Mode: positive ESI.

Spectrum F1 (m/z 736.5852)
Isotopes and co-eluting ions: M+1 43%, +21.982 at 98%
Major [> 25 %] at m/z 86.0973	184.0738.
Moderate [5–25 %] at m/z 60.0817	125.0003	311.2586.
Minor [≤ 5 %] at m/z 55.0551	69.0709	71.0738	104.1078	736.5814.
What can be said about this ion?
A weak lead: PC O-32:0;O, C40H82NO8P, [M+H]+. (p = 0.65). Retention time: 229 s. Collision energy 40.
Peak assignments: m/z 60.0817 C3H10N+; m/z 86.0973 C5H12N+; m/z 125.0003 C2H6O4P+; m/z 184.0738 C5H15NO4P+; m/z 736.5814 C40H83NO8P+ precursor

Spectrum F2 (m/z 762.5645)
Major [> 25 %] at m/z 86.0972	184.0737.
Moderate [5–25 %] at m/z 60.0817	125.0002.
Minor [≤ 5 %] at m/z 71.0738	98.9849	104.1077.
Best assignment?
A weak lead: PC 33:1;O, C41H81NO9P, [M]+. (p = 0.87) The spectrum may be mixed. Retention time: 229 s. Collision energy 40.
Peak assignments: m/z 60.0817 C3H10N+; m/z 86.0972 C5H12N+; m/z 125.0002 C2H6O4P+; m/z 184.0737 C5H15NO4P+

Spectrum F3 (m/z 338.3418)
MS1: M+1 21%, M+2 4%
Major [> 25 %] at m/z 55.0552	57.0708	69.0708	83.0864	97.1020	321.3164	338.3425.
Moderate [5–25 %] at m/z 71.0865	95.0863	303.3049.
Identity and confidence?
Probably FA 22:1 amide, C22H43NO, as [M+H]+. (p = 0.85). Retention time: 230 s. Collision energy 40.
Peak assignments: m/z 55.0552 C4H7+; m/z 57.0708 C4H9+; m/z 69.0708 C5H9+; m/z 71.0865 C5H11+; m/z 83.0864 C6H11+; m/z 95.0863 C7H11+; m/z 97.1020 C7H13+; m/z 321.3164 C22H41O+; m/z 338.3425 C22H44NO+ precursor

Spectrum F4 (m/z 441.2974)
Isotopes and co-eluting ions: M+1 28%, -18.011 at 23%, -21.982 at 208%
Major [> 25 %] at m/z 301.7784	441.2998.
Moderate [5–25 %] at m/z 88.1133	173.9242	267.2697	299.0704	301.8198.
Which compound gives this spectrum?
The ion is C26H42NaO4+. Another ion of the same compound would help confirm this. Retention time: 232 s. Collision energy 40.

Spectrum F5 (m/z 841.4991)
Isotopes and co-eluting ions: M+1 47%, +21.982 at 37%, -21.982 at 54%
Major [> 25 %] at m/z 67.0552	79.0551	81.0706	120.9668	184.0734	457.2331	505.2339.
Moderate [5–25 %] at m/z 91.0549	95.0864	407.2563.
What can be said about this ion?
Best ion formula, uncertain: C46H75NaO10P+. Likely class: Glycerophospholipids. (p = 0.88). Retention time: 232 s. Collision energy 40.
Peak assignments: m/z 67.0552 C5H7+; m/z 79.0551 C6H7+; m/z 81.0706 C6H9+; m/z 91.0549 C7H7+; m/z 95.0864 C7H11+; m/z 184.0734 C9H12O4+•; m/z 407.2563 C18H41NaO6P+

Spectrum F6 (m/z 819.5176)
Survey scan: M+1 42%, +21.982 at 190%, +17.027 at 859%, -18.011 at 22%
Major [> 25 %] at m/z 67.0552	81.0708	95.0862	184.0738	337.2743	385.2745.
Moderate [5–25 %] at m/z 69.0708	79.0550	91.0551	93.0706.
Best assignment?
Best ion formula, uncertain: C46H76O10P+. (p = 0.80). Retention time: 232 s. Collision energy 40.
Peak assignments: m/z 67.0552 C5H7+; m/z 69.0708 C5H9+; m/z 79.0550 C6H7+; m/z 81.0708 C6H9+; m/z 91.0551 C7H7+; m/z 93.0706 C7H9+; m/z 95.0862 C7H11+; m/z 184.0738 C9H12O4+•; m/z 385.2745 C18H42O6P+

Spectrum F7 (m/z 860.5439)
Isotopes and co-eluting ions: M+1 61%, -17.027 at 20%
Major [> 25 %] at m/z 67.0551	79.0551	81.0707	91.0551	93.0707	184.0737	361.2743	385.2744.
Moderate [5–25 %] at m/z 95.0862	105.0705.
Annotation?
The ion is C48H79NO10P+. Likely class: Glycerophospholipids. (p = 0.98). Retention time: 232 s. Collision energy 40.
Peak assignments: m/z 67.0551 C5H7+; m/z 79.0551 C6H7+; m/z 81.0707 C6H9+; m/z 91.0551 C7H7+; m/z 93.0707 C7H9+; m/z 95.0862 C7H11+; m/z 105.0705 C8H9+; m/z 184.0737 C5H15NO4P+; m/z 385.2744 C18H42O6P+

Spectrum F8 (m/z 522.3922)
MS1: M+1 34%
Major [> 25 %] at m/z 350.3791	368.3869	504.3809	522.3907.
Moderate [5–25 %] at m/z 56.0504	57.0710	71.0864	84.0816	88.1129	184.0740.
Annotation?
Fragments with one fitting formula: 88.1129 C5H14N+, 84.0816 C5H10N+, 71.0864 C5H11+. Retention time: 234 s. Collision energy 40.

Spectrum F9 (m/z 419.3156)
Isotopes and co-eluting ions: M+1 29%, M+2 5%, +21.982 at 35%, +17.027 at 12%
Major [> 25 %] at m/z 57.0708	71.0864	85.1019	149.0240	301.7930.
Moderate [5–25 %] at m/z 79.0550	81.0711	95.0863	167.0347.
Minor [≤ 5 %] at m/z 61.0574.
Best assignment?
Fragments with one fitting formula: 95.0863 C7H11+, 85.1019 C6H13+, 79.0550 C6H7+, 71.0864 C5H11+. Retention time: 234 s. Collision energy 40.

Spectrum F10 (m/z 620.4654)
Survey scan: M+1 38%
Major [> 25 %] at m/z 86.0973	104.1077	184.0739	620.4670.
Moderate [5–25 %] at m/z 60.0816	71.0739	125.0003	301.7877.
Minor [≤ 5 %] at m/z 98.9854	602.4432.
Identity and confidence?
C33H67NO7P+; most likely C33H66NO7P as [M+H]+. No structure assigned. Likely class: Glycerophospholipids. (p = 0.97). Retention time: 234 s. Collision energy 40.
Peak assignments: m/z 60.0816 C3H10N+; m/z 86.0973 C5H12N+; m/z 98.9854 H4O4P+; m/z 104.1077 C5H14NO+; m/z 125.0003 C2H6O4P+; m/z 184.0739 C5H15NO4P+; m/z 620.4670 C33H67NO7P+ precursor

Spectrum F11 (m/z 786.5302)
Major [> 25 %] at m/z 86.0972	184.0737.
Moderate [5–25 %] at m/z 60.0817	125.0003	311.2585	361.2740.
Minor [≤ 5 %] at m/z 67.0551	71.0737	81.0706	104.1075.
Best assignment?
Probably PC 34:4;O2, C42H76NO10P, as [M+H]+. (p = 0.78) The spectrum may be mixed. Retention time: 235 s. Collision energy 40.
Peak assignments: m/z 60.0817 C3H10N+; m/z 86.0972 C5H12N+; m/z 125.0003 C2H6O4P+; m/z 184.0737 C5H15NO4P+

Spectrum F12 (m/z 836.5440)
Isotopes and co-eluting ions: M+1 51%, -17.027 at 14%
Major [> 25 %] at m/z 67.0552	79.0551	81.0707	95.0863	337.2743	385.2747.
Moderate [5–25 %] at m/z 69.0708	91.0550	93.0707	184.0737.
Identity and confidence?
The ion is C46H79NO10P+. Likely class: Glycerophospholipids. (p = 0.98). Retention time: 235 s. Collision energy 40.
Peak assignments: m/z 67.0552 C5H7+; m/z 69.0708 C5H9+; m/z 79.0551 C6H7+; m/z 81.0707 C6H9+; m/z 91.0550 C7H7+; m/z 93.0707 C7H9+; m/z 95.0863 C7H11+; m/z 184.0737 C5H15NO4P+; m/z 385.2747 C18H42O6P+

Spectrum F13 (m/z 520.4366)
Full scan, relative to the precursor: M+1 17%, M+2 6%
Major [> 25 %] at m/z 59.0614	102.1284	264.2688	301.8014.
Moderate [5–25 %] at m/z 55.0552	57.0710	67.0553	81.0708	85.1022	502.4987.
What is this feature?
Fragments with one fitting formula: 102.1284 C6H16N+, 85.1022 C6H13+, 81.0708 C6H9+. Retention time: 235 s. Collision energy 40.

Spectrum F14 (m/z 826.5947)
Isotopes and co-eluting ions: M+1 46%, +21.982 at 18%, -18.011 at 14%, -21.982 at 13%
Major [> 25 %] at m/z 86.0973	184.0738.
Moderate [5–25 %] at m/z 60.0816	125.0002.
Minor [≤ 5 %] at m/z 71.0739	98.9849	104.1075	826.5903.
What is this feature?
C46H85NO9P+; most likely C46H84NO9P as [M+H]+. No structure assigned. Likely class: Glycerophospholipids. (p = 0.87). Retention time: 235 s. Collision energy 40.
Peak assignments: m/z 60.0816 C3H10N+; m/z 86.0973 C5H12N+; m/z 125.0002 C2H6O4P+; m/z 184.0738 C5H15NO4P+

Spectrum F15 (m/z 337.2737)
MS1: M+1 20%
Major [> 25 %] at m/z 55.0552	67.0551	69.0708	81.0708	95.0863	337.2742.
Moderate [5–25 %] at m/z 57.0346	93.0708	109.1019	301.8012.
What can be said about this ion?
A weak lead: MG 18:2, C21H38O4, [M+H-H2O]+. (p = 0.69). Retention time: 236 s. Collision energy 40.
Peak assignments: m/z 55.0552 C4H7+; m/z 57.0346 C3H5O+; m/z 67.0551 C5H7+; m/z 69.0708 C5H9+; m/z 81.0708 C6H9+; m/z 93.0708 C7H9+; m/z 95.0863 C7H11+; m/z 109.1019 C8H13+; m/z 337.2742 C21H37O3+ precursor

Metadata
Sample origin: Homo sapiens; Rickettsia parkeri
Acquired on: Thermo Q Exactive HF hybrid Orbitrap
Treatment: Rickettsia parkeri infection
Strain: A549
Time: 4 days
Material: A549 cells
Project: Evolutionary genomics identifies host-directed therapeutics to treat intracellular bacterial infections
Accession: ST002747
